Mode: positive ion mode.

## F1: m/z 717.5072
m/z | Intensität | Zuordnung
679.4595 | 0.09 | 
599.4348 | 0.08 | 
596.4705 | 0.06 | 
595.4727 | 0.37 | 
593.4524 | 0.08 | C32H66O7P+
591.5397 | 0.13 | 
590.5203 | 0.07 | 
589.5186 | 0.19 | C38H69O4+
588.5085 | 0.23 | C38H68O4+•
577.5120 | 0.09 | 
576.5065 | 0.37 | 
575.5042 | 1.00 | C37H67O4+
575.4106 | 0.05 | 
574.4997 | 0.06 | 
573.4811 | 0.15 | 
563.3815 | 0.08 | 
505.3364 | 0.05 | 
447.2978 | 0.10 | 
389.2551 | 0.13 | 
337.2719 | 0.08 | C21H37O3+
335.2561 | 0.07 | 
331.2102 | 0.07 | C17H31O6+
313.1984 | 0.06 | 
264.2458 | 0.07 | 
263.2383 | 0.06 | 
261.2212 | 0.09 | C18H29O+
239.2390 | 0.08 | 
184.0739 | 0.14 | 
183.0387 | 0.05 | 
175.1323 | 0.06 | C9H19O3+
148.9971 | 0.21 | 
123.1203 | 0.09 | 
121.0996 | 0.06 | 
117.0919 | 0.07 | 
109.1004 | 0.10 | C8H13+
107.0876 | 0.06 | 
Call: Best ion formula, uncertain: C39H74O9P+. Elutes at 584 s.
Chance of each structure for C39H73O9P [M+H]+: Phosphatidyl ethanol, CCCCCCC=CCCCCCCCC(=O)OC(COC(=O)CCCCCCCC=CCCCCCCCC)COP(=O)(O)OCCO: 0.18; CCCCCC=CCC=CCCCCCCCC(=O)OC(COC(=O)CCCCCCCCCCCCCCC)COP(=O)(O)OCCO (in silico): 0.06; something else: 0.76

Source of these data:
Source given for the study: food metagenome
MS platform: maXis
Extract: ethanol
Material: food and beverage
Method: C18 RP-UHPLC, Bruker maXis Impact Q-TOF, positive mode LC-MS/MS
Project: Global Foodomics dataset 3500
